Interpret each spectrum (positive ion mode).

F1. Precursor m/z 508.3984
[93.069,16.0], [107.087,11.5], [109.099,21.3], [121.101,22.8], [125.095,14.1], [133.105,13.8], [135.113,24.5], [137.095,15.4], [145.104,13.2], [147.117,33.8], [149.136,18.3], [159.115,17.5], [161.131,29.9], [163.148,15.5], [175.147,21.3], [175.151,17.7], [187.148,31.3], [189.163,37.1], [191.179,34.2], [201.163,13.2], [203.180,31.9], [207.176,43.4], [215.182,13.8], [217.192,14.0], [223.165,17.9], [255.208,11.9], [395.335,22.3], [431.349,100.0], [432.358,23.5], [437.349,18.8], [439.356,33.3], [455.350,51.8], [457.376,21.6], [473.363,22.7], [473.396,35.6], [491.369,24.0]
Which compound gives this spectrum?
The ion is C30H54NO5+. A better scan would help confirm this. tR 7.0 min.

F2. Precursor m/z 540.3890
[81.069,76.4], [91.057,26.4], [93.070,79.3] "C7H9+", [95.047,25.1], [95.086,67.3] "C7H11+", [101.059,29.7], [105.069,58.6] "C8H9+", [107.085,70.1] "C8H11+", [109.066,29.4], [109.101,87.4] "C8H13+", [119.086,60.3] "C9H11+", [121.101,57.9], [123.120,22.7], [125.097,56.2] "C8H13O+", [131.085,55.3] "C10H11+", [133.102,94.6], [135.117,67.2], [143.087,21.2], [145.100,70.7], [147.117,100.0], [149.094,34.0], [149.129,21.9], [157.100,45.9], [159.116,49.7], [161.132,67.7], [163.113,26.4], [171.117,30.8] "C13H15+", [173.132,58.9] "C13H17+", [175.145,51.1], [177.164,35.2] "C13H21+", [183.115,23.3], [185.134,37.0], [187.151,36.5], [191.140,31.2], [197.130,28.8], [199.145,24.2]
Annotation?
Likely formula C30H50O7 ([M+NH4]+, ion C30H54NO7+). tR 7.0 min.

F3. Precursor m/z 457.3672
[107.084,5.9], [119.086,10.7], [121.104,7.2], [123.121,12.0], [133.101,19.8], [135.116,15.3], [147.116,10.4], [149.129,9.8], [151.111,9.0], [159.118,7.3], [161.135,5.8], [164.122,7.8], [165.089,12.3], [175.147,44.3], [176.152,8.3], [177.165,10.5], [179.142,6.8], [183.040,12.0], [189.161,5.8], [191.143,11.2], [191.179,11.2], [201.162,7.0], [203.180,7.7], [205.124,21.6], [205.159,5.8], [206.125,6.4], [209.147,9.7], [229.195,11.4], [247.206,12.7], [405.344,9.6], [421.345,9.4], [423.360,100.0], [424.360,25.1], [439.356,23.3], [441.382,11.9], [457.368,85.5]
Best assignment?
The ion is C30H49O3+. tR 7.0 min.

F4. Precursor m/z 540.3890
[81.071,27.5], [83.051,14.1], [93.070,47.7] "C7H9+", [95.049,25.8] "C6H7O+", [95.086,32.1] "C7H11+", [97.065,12.8] "C6H9O+", [105.070,55.3] "C8H9+", [107.086,100.0] "C8H11+", [108.091,15.6], [109.064,29.0] "C7H9O+", [109.102,51.1] "C8H13+", [119.086,37.2] "C9H11+", [121.099,42.3], [123.117,19.1], [125.095,28.3], [131.086,41.0] "C10H11+", [133.102,79.5], [135.117,66.7], [145.101,45.4] "C11H13+", [147.116,37.4], [149.096,29.2] "C10H13O+", [149.132,20.7], [157.102,38.8] "C12H13+", [159.117,65.5], [161.093,24.0], [161.131,52.2], [169.101,14.7] "C13H13+", [173.131,39.0], [175.147,42.1], [185.132,25.8] "C14H17+", [189.164,15.0] "C14H21+", [199.148,21.6] "C15H19+", [201.164,33.6] "C15H21+", [211.148,16.9] "C16H19+", [225.161,12.8], [227.179,14.9] "C17H23+"
Which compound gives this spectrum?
Likely formula C30H50O7 ([M+NH4]+, ion C30H54NO7+). tR 7.0 min.

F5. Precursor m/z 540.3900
[79.056,22.2], [81.070,27.1] "C6H9+", [91.053,39.3], [93.070,100.0] "C7H9+", [95.050,32.5] "C6H7O+", [95.086,71.0] "C7H11+", [105.070,66.6] "C8H9+", [107.087,94.2], [109.101,83.1] "C8H13+", [119.086,57.6] "C9H11+", [121.066,21.3], [121.099,62.5], [125.097,72.7] "C8H13O+", [133.101,93.8], [135.079,21.7], [135.115,57.2], [139.113,22.6], [143.085,50.2] "C11H11+", [145.100,73.9], [147.116,66.0], [149.133,48.0], [151.113,30.4], [157.102,21.4] "C12H13+", [159.117,69.2], [161.132,61.3], [169.103,33.6], [171.117,24.5] "C13H15+", [173.132,53.0] "C13H17+", [175.148,48.6], [177.164,36.0] "C13H21+", [185.131,24.4], [187.147,28.6] "C14H19+", [189.166,22.3], [201.166,31.1], [211.144,20.5], [227.179,24.7] "C17H23+"
Best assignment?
Likely formula C30H50O7 ([M+NH4]+, ion C30H54NO7+). tR 7.0 min.

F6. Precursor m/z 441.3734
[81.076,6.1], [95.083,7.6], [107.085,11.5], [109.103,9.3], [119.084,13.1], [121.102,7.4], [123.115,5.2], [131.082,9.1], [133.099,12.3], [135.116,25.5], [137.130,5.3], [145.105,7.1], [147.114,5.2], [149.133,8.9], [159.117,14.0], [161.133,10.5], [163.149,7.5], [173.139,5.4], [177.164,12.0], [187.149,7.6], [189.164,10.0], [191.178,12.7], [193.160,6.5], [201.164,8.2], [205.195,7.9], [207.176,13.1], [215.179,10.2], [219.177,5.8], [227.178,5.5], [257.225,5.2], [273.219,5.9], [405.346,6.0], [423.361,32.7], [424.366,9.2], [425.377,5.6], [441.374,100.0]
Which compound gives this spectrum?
The ion is C30H49O2+. tR 7.1 min.

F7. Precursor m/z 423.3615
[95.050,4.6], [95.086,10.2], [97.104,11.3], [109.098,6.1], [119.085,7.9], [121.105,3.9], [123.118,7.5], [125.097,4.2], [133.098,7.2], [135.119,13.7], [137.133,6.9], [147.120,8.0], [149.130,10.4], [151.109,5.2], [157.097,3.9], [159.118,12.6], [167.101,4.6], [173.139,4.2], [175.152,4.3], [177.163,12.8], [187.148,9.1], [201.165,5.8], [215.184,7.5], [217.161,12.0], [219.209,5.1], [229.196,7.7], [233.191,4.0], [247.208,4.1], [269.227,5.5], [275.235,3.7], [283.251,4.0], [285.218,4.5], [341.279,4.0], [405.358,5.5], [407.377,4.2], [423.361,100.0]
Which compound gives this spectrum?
Ion formula probably C30H47O+. tR 7.1 min.

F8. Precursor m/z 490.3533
[109.100,3.1], [165.091,54.0] "C10H13O2+", [166.095,4.8], [175.150,3.1], [177.163,3.0], [205.122,100.0] "C13H17O2+", [206.126,9.2], [421.313,6.0], [437.343,12.0], [438.312,3.0], [438.343,3.4], [439.321,11.4], [455.350,14.8], [473.362,14.5], [474.368,4.0]
Best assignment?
Likely formula C29H44O5 ([M+NH4]+, ion C29H48NO5+). Class: Prenol lipids. tR 7.1 min.

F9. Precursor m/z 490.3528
[135.118,4.2], [165.090,42.5] "C10H13O2+", [205.122,100.0] "C13H17O2+", [206.124,9.9], [245.153,3.3], [421.308,5.3], [437.341,9.4], [439.321,12.6], [455.347,12.3], [473.362,10.9]
Annotation?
Likely formula C29H44O5 ([M+NH4]+, ion C29H48NO5+). tR 7.1 min.

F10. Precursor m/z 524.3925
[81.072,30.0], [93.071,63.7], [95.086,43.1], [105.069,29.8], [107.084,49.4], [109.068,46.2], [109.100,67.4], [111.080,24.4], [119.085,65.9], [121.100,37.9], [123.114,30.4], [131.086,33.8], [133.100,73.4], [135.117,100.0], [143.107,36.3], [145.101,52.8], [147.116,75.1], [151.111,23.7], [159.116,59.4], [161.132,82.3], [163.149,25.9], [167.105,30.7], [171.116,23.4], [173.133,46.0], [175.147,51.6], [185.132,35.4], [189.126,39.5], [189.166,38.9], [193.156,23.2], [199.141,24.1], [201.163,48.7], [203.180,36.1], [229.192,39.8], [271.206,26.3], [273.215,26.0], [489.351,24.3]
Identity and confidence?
Ion formula probably C30H54NO6+. A better scan would help confirm this. tR 7.2 min.

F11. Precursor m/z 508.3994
[81.070,8.0] "C6H9+", [95.085,12.5] "C7H11+", [107.086,9.9] "C8H11+", [109.102,23.1] "C8H13+", [125.095,13.8] "C8H13O+", [133.099,18.1], [135.115,24.4], [145.101,9.0] "C11H13+", [147.116,20.3], [149.132,21.4], [159.115,14.9], [161.132,22.6], [163.149,14.6], [165.089,17.9], [173.131,10.9] "C13H17+", [175.147,17.9], [187.146,16.9], [189.166,27.7], [191.179,17.2] "C14H23+", [201.164,9.4] "C15H21+", [203.179,19.8], [206.123,7.9], [207.174,31.1] "C14H23O+", [209.155,9.0], [217.162,8.3], [221.191,11.0], [361.309,8.5] "C24H41O2+ loss of C6H13NO3", [395.329,21.8], [413.348,20.6], [431.352,100.0] "C28H47O3+ loss of C2H7NO2", [437.343,9.0] "C30H45O2+ loss of H9NO3", [439.350,20.7], [455.353,43.0] "C30H47O3+ loss of 2 H2O + NH3", [457.372,18.3], [473.362,9.1] "C30H49O4+ loss of H2O + NH3", [491.377,10.8]
What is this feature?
Likely formula C30H50O5 ([M+NH4]+, ion C30H54NO5+). A better scan would help confirm this. tR 7.2 min.

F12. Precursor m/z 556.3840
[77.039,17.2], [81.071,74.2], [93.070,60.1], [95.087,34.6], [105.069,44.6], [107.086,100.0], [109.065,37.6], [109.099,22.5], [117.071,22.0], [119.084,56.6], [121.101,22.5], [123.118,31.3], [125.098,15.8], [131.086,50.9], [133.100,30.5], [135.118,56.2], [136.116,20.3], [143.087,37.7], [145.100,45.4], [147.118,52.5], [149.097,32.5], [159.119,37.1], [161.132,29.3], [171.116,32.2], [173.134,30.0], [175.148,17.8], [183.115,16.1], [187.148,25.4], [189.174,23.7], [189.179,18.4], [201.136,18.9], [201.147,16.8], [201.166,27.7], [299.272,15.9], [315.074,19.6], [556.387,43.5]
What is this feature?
The ion is C30H54NO8+. tR 7.3 min.

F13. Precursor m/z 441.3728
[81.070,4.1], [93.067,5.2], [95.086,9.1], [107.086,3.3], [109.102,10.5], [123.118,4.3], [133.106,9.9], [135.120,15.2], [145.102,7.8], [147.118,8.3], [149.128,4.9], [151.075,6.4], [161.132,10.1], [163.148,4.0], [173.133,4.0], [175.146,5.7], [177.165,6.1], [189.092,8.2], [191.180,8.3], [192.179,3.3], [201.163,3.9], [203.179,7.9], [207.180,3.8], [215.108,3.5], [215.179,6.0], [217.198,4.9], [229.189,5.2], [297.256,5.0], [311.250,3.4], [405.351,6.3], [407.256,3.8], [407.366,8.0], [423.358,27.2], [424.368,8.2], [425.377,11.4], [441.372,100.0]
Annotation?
The ion is C30H49O2+. tR 7.3 min.

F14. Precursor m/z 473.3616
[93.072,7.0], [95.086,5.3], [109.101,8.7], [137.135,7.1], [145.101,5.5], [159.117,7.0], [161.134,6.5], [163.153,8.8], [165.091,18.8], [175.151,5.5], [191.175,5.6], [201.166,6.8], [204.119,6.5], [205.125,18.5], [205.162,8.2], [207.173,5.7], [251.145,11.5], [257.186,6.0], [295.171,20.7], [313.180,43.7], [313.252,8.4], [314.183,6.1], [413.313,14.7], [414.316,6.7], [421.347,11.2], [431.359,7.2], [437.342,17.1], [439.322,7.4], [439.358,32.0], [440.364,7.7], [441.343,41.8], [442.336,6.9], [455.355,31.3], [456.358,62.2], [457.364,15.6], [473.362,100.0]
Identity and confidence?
The ion is C30H49O4+. tR 7.4 min.

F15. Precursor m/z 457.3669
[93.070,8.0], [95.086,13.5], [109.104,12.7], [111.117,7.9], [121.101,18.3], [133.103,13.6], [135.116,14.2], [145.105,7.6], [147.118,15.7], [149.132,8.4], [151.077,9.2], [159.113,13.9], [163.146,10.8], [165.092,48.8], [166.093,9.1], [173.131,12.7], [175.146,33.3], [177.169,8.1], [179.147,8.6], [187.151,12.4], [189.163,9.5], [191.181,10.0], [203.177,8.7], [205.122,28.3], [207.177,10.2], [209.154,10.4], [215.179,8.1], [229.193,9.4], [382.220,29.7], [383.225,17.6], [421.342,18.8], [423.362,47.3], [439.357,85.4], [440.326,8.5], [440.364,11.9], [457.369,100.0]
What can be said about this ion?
The ion is C30H49O3+. tR 7.4 min.

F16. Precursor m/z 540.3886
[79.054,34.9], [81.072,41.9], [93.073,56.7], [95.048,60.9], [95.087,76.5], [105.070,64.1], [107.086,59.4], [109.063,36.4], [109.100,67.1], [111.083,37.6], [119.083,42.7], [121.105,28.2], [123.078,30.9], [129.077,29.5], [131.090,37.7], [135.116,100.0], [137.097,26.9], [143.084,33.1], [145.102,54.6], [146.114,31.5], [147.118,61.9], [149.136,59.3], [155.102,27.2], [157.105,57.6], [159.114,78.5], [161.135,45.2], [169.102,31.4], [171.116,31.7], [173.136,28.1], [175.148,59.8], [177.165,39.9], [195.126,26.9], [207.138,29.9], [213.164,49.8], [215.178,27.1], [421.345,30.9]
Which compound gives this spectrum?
Ion formula probably C30H54NO7+. Another ion of the same compound would help confirm this. tR 7.4 min.

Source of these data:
Source given for the study: eudicotyledons
Mass spectrometer: Maxis II q-TOF
Preparation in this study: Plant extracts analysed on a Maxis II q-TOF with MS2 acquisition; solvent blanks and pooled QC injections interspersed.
Project: Various plant parts
Tags: Euphorbia, LC-MS
